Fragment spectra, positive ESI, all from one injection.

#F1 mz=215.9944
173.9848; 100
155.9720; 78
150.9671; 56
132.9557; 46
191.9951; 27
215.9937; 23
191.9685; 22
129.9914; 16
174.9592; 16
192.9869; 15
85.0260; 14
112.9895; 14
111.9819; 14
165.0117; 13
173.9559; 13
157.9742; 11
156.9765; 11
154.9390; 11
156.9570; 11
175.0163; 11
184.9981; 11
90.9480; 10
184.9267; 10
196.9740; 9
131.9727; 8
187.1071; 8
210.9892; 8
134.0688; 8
Likely inorganic or metal-containing ion. This scan alone may not settle the call. RT 0.9 min.

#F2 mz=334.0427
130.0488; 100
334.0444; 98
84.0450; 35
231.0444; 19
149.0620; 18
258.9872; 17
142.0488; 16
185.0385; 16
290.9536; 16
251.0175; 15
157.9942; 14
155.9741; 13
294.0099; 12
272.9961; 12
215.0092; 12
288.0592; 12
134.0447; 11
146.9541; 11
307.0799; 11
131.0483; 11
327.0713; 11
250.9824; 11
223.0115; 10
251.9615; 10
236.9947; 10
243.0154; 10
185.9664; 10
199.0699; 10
By mass alone: 142.0488 C6H8NO3+, 130.0488 C5H8NO3+. RT 0.7 min.

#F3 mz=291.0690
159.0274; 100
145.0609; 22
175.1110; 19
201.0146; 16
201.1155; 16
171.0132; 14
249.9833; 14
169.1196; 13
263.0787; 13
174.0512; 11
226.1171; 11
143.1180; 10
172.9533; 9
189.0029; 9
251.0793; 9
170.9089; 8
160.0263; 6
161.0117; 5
Precursor loses C5H8O4 to 159.0274. RT 1.1 min.

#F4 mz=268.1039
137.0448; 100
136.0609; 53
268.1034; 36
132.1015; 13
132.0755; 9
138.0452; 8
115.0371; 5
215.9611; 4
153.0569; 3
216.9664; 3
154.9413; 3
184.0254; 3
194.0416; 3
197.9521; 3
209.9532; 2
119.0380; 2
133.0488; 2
Likely Adenosine, Nc1ncnc2c1ncn2C1OC(CO)C(O)C1O (C10H13N5O4, [M+H]+). RT 0.5 min.
Ranked candidates for C10H13N5O4 [M+H]+: Adenosine, Nc1ncnc2c1ncn2C1OC(CO)C(O)C1O 0.78; not listed 0.22
Assigned peaks: 132.0755 C4H10N3O2+; 136.0609 C5H6N5+ protonated adenine; 137.0448 C5H5N4O+; 268.1034 C10H14N5O4+ precursor

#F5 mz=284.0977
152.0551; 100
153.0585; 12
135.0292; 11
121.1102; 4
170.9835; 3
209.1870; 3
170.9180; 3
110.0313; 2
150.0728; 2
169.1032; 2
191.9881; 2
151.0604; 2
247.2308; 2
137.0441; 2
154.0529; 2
Ion C10H14N5O5+, likely [M+H]+ of C10H13N5O5; structure open. This scan alone may not settle the call. RT 0.8 min.
Assigned peaks: 135.0292 C5H3N4O+

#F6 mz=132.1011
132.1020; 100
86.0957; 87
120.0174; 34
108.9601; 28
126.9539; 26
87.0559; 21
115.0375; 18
Ion C6H14NO2+, likely [M+H]+ of C6H13NO2; structure open. RT 0.8 min.

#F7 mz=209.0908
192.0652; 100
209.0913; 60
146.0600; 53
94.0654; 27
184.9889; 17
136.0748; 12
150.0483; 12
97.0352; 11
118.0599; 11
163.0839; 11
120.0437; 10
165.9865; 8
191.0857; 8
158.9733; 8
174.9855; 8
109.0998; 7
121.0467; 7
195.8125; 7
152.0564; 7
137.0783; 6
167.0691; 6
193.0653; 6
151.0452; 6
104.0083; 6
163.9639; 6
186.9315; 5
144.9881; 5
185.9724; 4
Ion C10H13N2O3+, likely [M+H]+ of C10H12N2O3; structure open. RT 1.1 min.
Ranked candidates for C10H12N2O3 [M+H]+: Kynurenine, Nc1ccccc1C(=O)CC(N)C(=O)O 0.36; not listed 0.64
Assigned peaks: 94.0654 C6H8N+; 109.0998 C8H13+; 120.0437 C7H6NO+; 136.0748 C8H10NO+; 146.0600 C9H8NO+; 167.0691 C9H11O3+; 192.0652 C10H10NO3+; 209.0913 C10H13N2O3+ precursor

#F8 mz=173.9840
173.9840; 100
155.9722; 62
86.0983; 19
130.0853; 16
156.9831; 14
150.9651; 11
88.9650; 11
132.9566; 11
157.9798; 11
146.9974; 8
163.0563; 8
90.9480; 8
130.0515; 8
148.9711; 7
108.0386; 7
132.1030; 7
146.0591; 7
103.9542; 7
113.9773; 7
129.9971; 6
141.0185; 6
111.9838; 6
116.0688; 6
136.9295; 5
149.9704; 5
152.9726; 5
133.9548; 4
Likely inorganic or metal-containing ion. This scan alone may not settle the call. RT 0.5 min.

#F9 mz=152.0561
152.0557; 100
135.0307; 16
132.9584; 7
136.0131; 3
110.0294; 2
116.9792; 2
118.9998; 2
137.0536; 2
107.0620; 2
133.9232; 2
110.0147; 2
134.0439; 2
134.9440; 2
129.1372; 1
Composition C5H6N5O+; not identified further. RT 1.2 min.

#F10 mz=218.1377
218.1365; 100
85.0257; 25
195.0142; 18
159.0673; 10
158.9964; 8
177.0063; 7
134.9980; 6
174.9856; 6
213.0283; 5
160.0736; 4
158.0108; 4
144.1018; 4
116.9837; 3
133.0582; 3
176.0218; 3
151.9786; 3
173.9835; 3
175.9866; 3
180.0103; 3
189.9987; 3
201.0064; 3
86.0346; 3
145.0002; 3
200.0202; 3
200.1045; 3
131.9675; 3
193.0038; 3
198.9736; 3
Tentative composition C10H20NO4+. RT 0.8 min.

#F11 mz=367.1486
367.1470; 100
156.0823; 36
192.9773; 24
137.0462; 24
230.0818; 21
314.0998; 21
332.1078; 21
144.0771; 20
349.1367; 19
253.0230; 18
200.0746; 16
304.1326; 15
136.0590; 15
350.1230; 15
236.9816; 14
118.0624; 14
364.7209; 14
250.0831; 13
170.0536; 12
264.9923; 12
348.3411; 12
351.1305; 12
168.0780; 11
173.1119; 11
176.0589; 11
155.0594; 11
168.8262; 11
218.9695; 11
Tentative composition C17H23N2O7+. This scan alone may not settle the call. RT 1.2 min.

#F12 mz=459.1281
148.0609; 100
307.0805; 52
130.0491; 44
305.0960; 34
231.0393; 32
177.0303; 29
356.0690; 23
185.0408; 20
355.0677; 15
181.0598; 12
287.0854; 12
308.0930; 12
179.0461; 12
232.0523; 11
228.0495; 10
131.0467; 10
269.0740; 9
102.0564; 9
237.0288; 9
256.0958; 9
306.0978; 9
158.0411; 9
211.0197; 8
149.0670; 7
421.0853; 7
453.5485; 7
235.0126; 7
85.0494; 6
Likely metal adduct ion. RT 0.7 min.

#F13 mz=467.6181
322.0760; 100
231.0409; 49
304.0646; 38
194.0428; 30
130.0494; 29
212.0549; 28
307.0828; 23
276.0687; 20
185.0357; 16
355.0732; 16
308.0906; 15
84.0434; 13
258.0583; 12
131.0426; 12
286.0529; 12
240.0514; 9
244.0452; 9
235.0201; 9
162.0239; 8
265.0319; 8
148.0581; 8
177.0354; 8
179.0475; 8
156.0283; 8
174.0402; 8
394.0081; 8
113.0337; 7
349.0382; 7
By mass alone: 130.0494 C5H8NO3+, 113.0337 C4H5N2O2+, 84.0434 C4H6NO+. RT 0.6 min.

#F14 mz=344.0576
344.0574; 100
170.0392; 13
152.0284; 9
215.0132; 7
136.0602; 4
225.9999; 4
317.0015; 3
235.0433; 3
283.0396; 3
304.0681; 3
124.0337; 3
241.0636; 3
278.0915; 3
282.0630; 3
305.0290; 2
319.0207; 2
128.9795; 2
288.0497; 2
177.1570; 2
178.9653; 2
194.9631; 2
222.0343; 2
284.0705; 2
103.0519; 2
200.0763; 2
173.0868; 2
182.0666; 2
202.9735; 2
Tentative composition C11H15NNaO10+. This scan alone may not settle the call. RT 0.6 min.

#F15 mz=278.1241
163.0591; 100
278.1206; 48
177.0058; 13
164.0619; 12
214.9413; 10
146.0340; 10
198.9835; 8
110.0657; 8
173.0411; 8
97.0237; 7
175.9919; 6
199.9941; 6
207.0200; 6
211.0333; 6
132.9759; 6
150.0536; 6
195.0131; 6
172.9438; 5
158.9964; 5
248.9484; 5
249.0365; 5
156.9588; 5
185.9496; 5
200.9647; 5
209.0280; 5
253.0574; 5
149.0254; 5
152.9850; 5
Composition C12H16N5O3+; not identified further. Some main peaks are unassigned, so the spectrum may be mixed. RT 1.0 min.

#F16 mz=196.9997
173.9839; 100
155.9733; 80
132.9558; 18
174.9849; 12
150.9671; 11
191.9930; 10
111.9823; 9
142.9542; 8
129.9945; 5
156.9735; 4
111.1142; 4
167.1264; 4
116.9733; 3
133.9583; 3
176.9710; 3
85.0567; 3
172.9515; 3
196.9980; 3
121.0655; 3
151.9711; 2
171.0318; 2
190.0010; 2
Likely inorganic or metal-containing ion. RT 0.7 min.

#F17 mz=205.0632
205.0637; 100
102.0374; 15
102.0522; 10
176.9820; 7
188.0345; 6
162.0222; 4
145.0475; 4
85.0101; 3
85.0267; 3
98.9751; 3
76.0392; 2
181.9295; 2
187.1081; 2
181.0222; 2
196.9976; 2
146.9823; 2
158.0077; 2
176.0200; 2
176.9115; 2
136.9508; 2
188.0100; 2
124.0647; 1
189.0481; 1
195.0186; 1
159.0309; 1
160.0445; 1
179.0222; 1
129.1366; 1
Ion C7H13N2O3S+, likely [M+H]+ of C7H12N2O3S; structure open. RT 0.5 min.

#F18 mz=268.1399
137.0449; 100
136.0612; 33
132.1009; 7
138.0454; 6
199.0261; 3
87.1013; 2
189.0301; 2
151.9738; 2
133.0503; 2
Ion C11H18N5O3+, likely [M+H]+ of C11H17N5O3; structure open. Likely class: Carboxylic acids and derivatives. RT 0.5 min.
Assigned peaks: 132.1009 C6H14NO2+; 136.0612 C5H6N5+; 137.0449 C5H5N4O+

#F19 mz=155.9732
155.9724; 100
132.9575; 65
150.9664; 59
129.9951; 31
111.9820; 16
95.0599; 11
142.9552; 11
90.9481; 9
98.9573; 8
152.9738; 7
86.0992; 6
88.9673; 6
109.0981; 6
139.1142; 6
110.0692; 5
Likely inorganic or metal-containing ion. RT 0.7 min.

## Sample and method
Source: Mus musculus
Instrument: Bruker impact HD (Q-TOF)
Time: embryonic day 15.5
Study: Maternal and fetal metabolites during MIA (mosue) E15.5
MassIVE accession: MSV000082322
